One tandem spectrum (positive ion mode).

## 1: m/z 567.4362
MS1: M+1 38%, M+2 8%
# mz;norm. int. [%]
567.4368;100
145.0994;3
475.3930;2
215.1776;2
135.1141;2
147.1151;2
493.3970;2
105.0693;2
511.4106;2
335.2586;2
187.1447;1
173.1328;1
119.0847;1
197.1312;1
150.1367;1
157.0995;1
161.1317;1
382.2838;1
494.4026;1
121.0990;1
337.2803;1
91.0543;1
Composition C37H59O4+; not identified further. Another ion of the same compound would help confirm this. Elutes at 13.1 min. Collision energy 10.

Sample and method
Acquired on: Waters SYNAPT G2-S
